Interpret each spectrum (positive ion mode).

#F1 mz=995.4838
strong (>30%): 995.484 [C48H76NaO20+ (precursor)]
medium (5-30%): 85.029 [C4H5O2+] 835.411 935.463 [C46H72NaO18+]
weak (<5%): 69.035 [C4H5O+] 71.050 [C4H7O+] 83.050 [C5H7O+] 85.066 [C5H9O+] 87.045 [C4H7O2+] 95.050 [C6H7O+] 97.065 [C6H9O+] 99.045 [C5H7O2+] 111.045 [C6H7O2+] 121.102 293.192 [C21H25O+] 817.404 917.452
Which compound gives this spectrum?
Best ion formula, uncertain: C48H76NaO20+. (p = 0.85). It comes off at 3.3 min.

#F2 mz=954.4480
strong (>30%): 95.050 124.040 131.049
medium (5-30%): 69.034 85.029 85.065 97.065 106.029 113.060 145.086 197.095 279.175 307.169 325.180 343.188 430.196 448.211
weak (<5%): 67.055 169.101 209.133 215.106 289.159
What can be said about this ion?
Fragments with one fitting formula: 145.086 C7H13O3+, 124.040 C6H6NO2+, 113.060 C6H9O2+, 97.065 C6H9O+, 95.050 C6H7O+, 85.065 C5H9O+, 85.029 C4H5O2+, 69.034 C4H5O+. It comes off at 3.4 min.

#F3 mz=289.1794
strong (>30%): 289.180 [C18H25O3+ (precursor)]
medium (5-30%): 57.034 [C3H5O+] 67.055 [C5H7+] 79.055 [C6H7+] 81.070 [C6H9+] 91.055 [C7H7+] 93.070 [C7H9+] 105.070 [C8H9+] 107.086 [C8H11+] 119.086 [C9H11+] 121.065 [C8H9O+] 135.081 [C9H11O+] 147.080 [C10H11O+] 159.081 [C11H11O+] 161.096 [C11H13O+] 173.097 [C12H13O+] 229.075 271.168
weak (<5%): 55.055 [C4H7+] 109.102 [C8H13+] 131.086 [C10H11+] 157.101 [C12H13+]
Identity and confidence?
The ion is C18H25O3+. (p = 1.00). It comes off at 3.4 min.

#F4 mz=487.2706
strong (>30%): 83.050 [C5H7O+] 157.102 [C12H13+] 291.175 [C21H23O+] 309.186 [C21H25O2+]
medium (5-30%): 55.055 [C4H7+] 81.071 [C6H9+] 105.071 [C8H9+] 107.086 [C8H11+] 161.097 [C11H13O+] 169.101 [C13H13+] 175.112 [C12H15O+] 197.133 [C15H17+] 207.118 [C16H15+] 209.133 [C16H17+] 221.133 [C17H17+] 225.128 [C16H17O+] 227.144 [C16H19O+] 253.159 [C18H21O+] 263.180 [C20H23+] 281.191 [C20H25O+] 327.196 [C21H27O3+] 409.240 [C26H33O4+]
Identity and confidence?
Best ion formula, uncertain: C28H39O7+. (p = 0.55). It comes off at 3.4 min.

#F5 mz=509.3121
strong (>30%): 293.191 311.201 329.212 [C21H29O3+]
medium (5-30%): 57.071 [C4H9+] 85.066 [C5H9O+] 93.071 [C7H9+] 105.034 [C7H5O+] 105.071 [C8H9+] 107.086 [C8H11+] 121.102 133.102 145.102 [C11H13+] 157.102 [C12H13+] 173.097 [C12H13O+] 195.118 [C15H15+] 209.134 [C16H17+] 227.144 [C16H19O+] 249.165 [C19H21+] 251.181 [C19H23+] 275.180 [C21H23+] 309.186 413.270 [C26H37O4+]
Annotation?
C28H45O8+; most likely C28H44O8 as [M+H]+. No structure assigned. Class: Steroids and steroid derivatives. (p = 0.97). It comes off at 3.5 min.

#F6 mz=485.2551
strong (>30%): 55.055 [C4H7+] 83.050 [C5H7O+]
medium (5-30%): 81.071 [C6H9+] 93.071 [C7H9+] 105.071 [C8H9+] 109.066 [C7H9O+] 119.086 [C9H11+] 131.086 [C10H11+] 143.086 [C11H11+] 145.102 [C11H13+] 157.102 [C12H13+] 173.097 [C12H13O+] 187.113 [C13H15O+] 197.097 [C14H13O+] 213.128 [C15H17O+] 215.106 261.165 [C20H21+] 279.176 [C20H23O+] 307.170 [C21H23O2+] 325.180 [C21H25O3+] 425.233 [C26H33O5+] 485.249
Identity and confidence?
Best ion formula, uncertain: C28H37O7+. (p = 0.53). It comes off at 3.5 min.

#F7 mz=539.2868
strong (>30%): 55.055 [C4H7+] 83.050 [C5H7O+] 279.175 [C20H23O+] 297.186 [C20H25O2+] 315.197 [C20H27O3+] 325.181 343.191 [C21H27O4+]
medium (5-30%): 105.071 [C8H9+] 145.102 [C11H13+] 157.102 [C12H13+] 173.097 [C12H13O+] 195.118 [C15H15+] 209.132 [C16H17+] 213.129 [C15H17O+] 215.107 [C14H15O2+] 237.164 [C18H21+] 261.165 [C20H21+] 269.191 [C19H25O+] 307.170 361.202 [C21H29O5+] 403.213 [C23H31O6+] 503.266 [C28H39O8+]
What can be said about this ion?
Best ion formula, uncertain: C28H43O10+. This ion alone may not settle the call. (p = 0.61). It comes off at 3.5 min.

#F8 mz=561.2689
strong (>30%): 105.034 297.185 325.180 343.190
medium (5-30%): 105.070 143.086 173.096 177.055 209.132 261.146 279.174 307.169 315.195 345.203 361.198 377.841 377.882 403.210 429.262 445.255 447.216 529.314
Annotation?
The ion is C30H41O10+. It comes off at 3.6 min.

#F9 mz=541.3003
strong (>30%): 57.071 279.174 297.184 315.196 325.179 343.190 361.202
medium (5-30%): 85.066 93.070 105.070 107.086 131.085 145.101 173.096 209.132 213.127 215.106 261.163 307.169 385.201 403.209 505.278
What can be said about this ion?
Best ion formula, uncertain: C28H45O10+. It comes off at 3.6 min.

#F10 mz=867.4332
strong (>30%): 867.434 [C50H60N4NaO8+ (precursor)]
medium (5-30%): 85.029 [C4H5O2+] 199.058 [C7H12NaO5+] 343.136 345.151 849.422 [C50H58N4NaO7+]
weak (<5%): 69.034 [C4H5O+] 83.050 [C5H7O+] 85.065 [C5H9O+] 95.050 [C6H7O+] 113.060 [C6H9O2+] 277.142 313.126 327.142 [C14H24NaO7+] 333.167 451.236 467.241 480.234 481.240 527.264 789.404 807.408
What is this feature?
Best ion formula, uncertain: C50H60N4NaO8+. This ion alone may not settle the call. (p = 0.65). It comes off at 3.6 min.

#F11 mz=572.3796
strong (>30%): 67.055 [C5H7+] 79.055 [C6H7+] 81.071 [C6H9+] 83.050 [C5H7O+] 91.055 [C7H7+] 93.071 [C7H9+] 95.050 [C6H7O+] 95.086 [C7H11+] 105.070 [C8H9+] 107.086 [C8H11+] 109.065 [C7H9O+] 109.102 [C8H13+] 119.086 [C9H11+] 125.097 [C8H13O+] 131.086 [C10H11+] 133.101 145.101 [C11H13+] 147.117 [C11H15+]
medium (5-30%): 55.055 [C4H7+] 69.034 [C4H5O+] 123.081 [C8H11O+] 135.081 [C9H11O+]
Best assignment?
C30H54NO9+; most likely C30H50O9 as [M+NH4]+. No structure assigned. (p = 0.87). It comes off at 3.7 min.

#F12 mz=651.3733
strong (>30%): 69.034 [C4H5O+] 83.050 [C5H7O+] 95.050 [C6H7O+] 113.060 [C6H9O2+] 145.086 [C7H13O3+] 293.190 [C21H25O+] 311.201 [C21H27O2+] 329.212 [C21H29O3+]
medium (5-30%): 55.055 [C4H7+] 59.050 [C3H7O+] 67.055 [C5H7+] 81.071 [C6H9+] 127.075 [C7H11O2+] 145.101 [C11H13+] 157.101 [C12H13+] 227.127 227.147 275.180 [C21H23+] 353.210 411.253 [C26H35O4+] 455.278 473.290 [C28H41O6+]
Which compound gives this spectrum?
C35H55O11+; most likely C35H54O11 as [M+H]+. No structure assigned. (p = 0.76). It comes off at 3.8 min.

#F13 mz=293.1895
strong (>30%): 293.190 [C21H25O+ (precursor)]
medium (5-30%): 67.055 [C5H7+] 81.071 [C6H9+] 93.070 [C7H9+] 95.086 [C7H11+] 105.070 [C8H9+] 107.086 [C8H11+] 119.086 [C9H11+] 131.086 [C10H11+] 157.101 [C12H13+] 169.101 [C13H13+] 195.117 [C15H15+] 209.133 [C16H17+] 219.117 [C17H15+] 221.132 223.148 [C17H19+] 233.132 [C18H17+] 235.147 249.164 [C19H21+] 250.171 260.156 [C20H20+•] 275.177
Which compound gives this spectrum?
The ion is C21H25O+. (p = 0.91). It comes off at 3.8 min.

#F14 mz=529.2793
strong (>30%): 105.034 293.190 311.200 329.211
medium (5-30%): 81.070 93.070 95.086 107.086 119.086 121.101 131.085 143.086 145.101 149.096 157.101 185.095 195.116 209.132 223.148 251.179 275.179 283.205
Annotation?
C30H41O8+; most likely C30H40O8 as [M+H]+. No structure assigned. It comes off at 3.8 min.

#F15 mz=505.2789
strong (>30%): 325.180 [C21H25O3+] 505.280 [C28H41O8+ (precursor)]
medium (5-30%): 55.055 [C4H7+] 57.071 [C4H9+] 83.050 [C5H7O+] 93.070 [C7H9+] 105.070 [C8H9+] 107.086 [C8H11+] 149.096 [C10H13O+] 157.102 [C12H13+] 159.080 [C11H11O+] 173.097 [C12H13O+] 175.112 [C12H15O+] 237.128 [C17H17O+] 269.153 [C18H21O2+] 279.174 [C20H23O+] 297.186 [C20H25O2+] 307.170 309.186 [C21H25O2+] 327.195 343.190 487.266
Which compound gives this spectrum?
Best ion formula, uncertain: C28H41O8+. (p = 0.53). It comes off at 3.8 min.

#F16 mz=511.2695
strong (>30%): 105.034 [C7H5O+] 311.201 [C21H27O2+]
medium (5-30%): 93.070 [C7H9+] 107.086 [C8H11+] 119.086 [C9H11+] 121.101 131.086 [C10H11+] 143.086 [C11H11+] 145.101 [C11H13+] 149.096 [C10H13O+] 157.101 [C12H13+] 159.117 [C12H15+] 173.096 [C12H13O+] 275.179 [C21H23+] 293.190 [C21H25O+] 329.211 [C21H29O3+] 511.268 [C30H39O7+ (precursor)]
weak (<5%): 79.055 [C6H7+] 105.070 [C8H9+] 133.101 175.111 [C12H15O+] 283.206 [C20H27O+]
Which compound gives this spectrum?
C30H39O7+; most likely C30H38O7 as [M+H]+. No structure assigned. Class: Steroids and steroid derivatives. (p = 0.87). It comes off at 3.8 min.
Candidates for C30H38O7 [M+H]+, with the chance of each: 11alpha-o-benzoyl-12beta-o-acetyltenacigenin b, CC(=O)OC1C(OC(=O)c2ccccc2)C2C3(C)CCC(O)CC3CCC23OC32CCC(C(C)=O)C12C 0.45 | CC(=O)OC1C2C(CC=C3CC(O)CCC32C)C2(O)CCC(C(C)=O)C2(C)C1OC(=O)c1ccccc1 (in silico) 0.04 | other 0.51

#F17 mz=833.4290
strong (>30%): 69.034 [C4H5O+] 85.029 [C4H5O2+] 95.050 [C6H7O+] 105.034 [C7H5O+] 113.060 [C6H9O2+] 293.189 [C19H26NaO+] 311.199 [C19H28NaO2+] 833.429 [C42H66NaO15+ (precursor)]
medium (5-30%): 59.050 [C3H7O+] 67.055 [C5H7+] 81.070 [C6H9+] 83.050 [C5H7O+] 85.065 [C5H9O+] 93.070 [C7H9+] 97.065 [C6H9O+] 111.044 [C6H7O2+] 145.086 [C7H13O3+] 227.143 [C16H19O+] 275.179 329.211 433.236 [C26H34NaO4+] 773.401
What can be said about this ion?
Best ion formula, uncertain: C42H66NaO15+. (p = 0.58). It comes off at 3.8 min.

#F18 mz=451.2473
strong (>30%): 105.034 [C7H5O+] 311.201 [C21H27O2+]
medium (5-30%): 81.071 [C6H9+] 93.070 [C7H9+] 95.086 [C7H11+] 105.070 [C8H9+] 107.086 [C8H11+] 119.086 [C9H11+] 121.065 [C8H9O+] 121.101 131.086 [C10H11+] 145.101 [C11H13+] 157.101 [C12H13+] 159.117 [C12H15+] 185.096 [C13H13O+] 199.148 [C15H19+] 225.163 227.143 229.159 [C16H21O+] 293.190 [C21H25O+] 329.210 377.884
Annotation?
C28H35O5+; most likely C28H34O5 as [M+H]+. No structure assigned. (p = 0.77). It comes off at 3.8 min.
Candidates for C28H34O5 [M+H]+, with the chance of each: CC12CCC(=O)C=C1CCC1C2CCC2(C)C1CC(OC(=O)c1ccccc1)C2C(=O)CO 0.04 | CC(=O)OC1C(=O)C=CC2(C)C1CCC1C2CCC2(C)C(OC(=O)c3ccccc3)CCC12 0.04 | CC(=O)OC1CCC2C3C(=O)C=C4CC(OC(=O)c5ccccc5)CCC4(C)C3CCC12C 0.04 | CC12CCC(=O)CC1CCC1C2=CCC2(C)C1CCC2(OC(=O)c1ccccc1)C(=O)CO 0.03 | other 0.85

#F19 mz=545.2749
strong (>30%): 105.034 [C7H5O+] 309.185 [C21H25O2+] 327.195 [C21H27O3+] 345.205
medium (5-30%): 81.071 [C6H9+] 93.070 [C7H9+] 95.050 [C6H7O+] 95.086 [C7H11+] 107.086 [C8H11+] 131.086 [C10H11+] 133.101 143.086 [C11H11+] 145.101 [C11H13+] 157.101 [C12H13+] 159.117 [C12H15+] 187.112 [C13H15O+] 267.174 [C19H23O+] 281.190 [C20H25O+] 285.185 [C19H25O2+] 291.175 [C21H23O+] 301.180 [C19H25O3+] 513.321
What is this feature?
C30H41O9+; most likely C30H40O9 as [M+H]+. No structure assigned. (p = 0.88). It comes off at 3.9 min.

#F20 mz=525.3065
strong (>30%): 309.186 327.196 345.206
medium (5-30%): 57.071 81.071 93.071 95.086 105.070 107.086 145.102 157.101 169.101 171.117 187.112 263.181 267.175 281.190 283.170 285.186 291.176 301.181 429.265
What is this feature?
Best ion formula, uncertain: C28H45O9+. Much of the strong signal is not assigned to this ion. It comes off at 3.9 min.

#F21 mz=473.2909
strong (>30%): 57.071 [C4H9+] 59.062 93.071 [C7H9+] 121.102 185.096 [C13H13O+] 293.190 [C21H25O+] 311.201 [C21H27O2+] 473.290 [C28H41O6+ (precursor)]
medium (5-30%): 81.071 [C6H9+] 85.066 [C5H9O+] 105.071 [C8H9+] 107.086 [C8H11+] 119.086 [C9H11+] 123.081 [C8H11O+] 131.086 [C10H11+] 145.101 [C11H13+] 157.102 [C12H13+] 227.143 [C16H19O+] 265.196 [C20H25+] 275.180 283.206 [C20H27O+] 329.211 [C21H29O3+]
What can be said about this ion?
Best ion formula, uncertain: C28H41O6+. (p = 0.56). It comes off at 3.9 min.
Candidates for C28H40O6 [M+H]+, with the chance of each: Dihydrowithaferin A, CC1=C(CO)C(=O)OC(C(C)C2CCC3C4CC5OC56C(O)CCC(=O)C6(C)C4CCC23C)C1 0.10 | other 0.90

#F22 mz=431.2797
strong (>30%): 57.071 [C4H9+] 85.066 [C5H9O+] 133.065 [C9H9O+] 311.201 [C21H27O2+] 329.211 [C21H29O3+]
medium (5-30%): 81.071 [C6H9+] 111.044 [C6H7O2+] 119.086 [C9H11+] 121.065 [C8H9O+] 145.101 [C11H13+] 147.081 [C10H11O+] 157.101 [C12H13+] 171.080 [C12H11O+] 185.097 [C13H13O+] 185.117 [C10H17O3+] 197.132 [C15H17+] 199.148 [C15H19+] 225.165 [C17H21+] 227.143 [C16H19O+] 229.159 [C16H21O+] 265.196 [C20H25+] 293.191
Annotation?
Best ion formula, uncertain: C26H39O5+. (p = 0.57). It comes off at 3.9 min.

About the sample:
Source: Marsdenia verrucosa
Instrument: Q Exactive
Study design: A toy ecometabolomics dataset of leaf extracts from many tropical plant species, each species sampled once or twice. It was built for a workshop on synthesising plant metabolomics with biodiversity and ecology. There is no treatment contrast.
Extract: ethyl acetate (100%)
Material: leaves
Method: Q Exactive, reverse phase C18, ESI positive
Project: sdiv ecometabolomics toydataset
MassIVE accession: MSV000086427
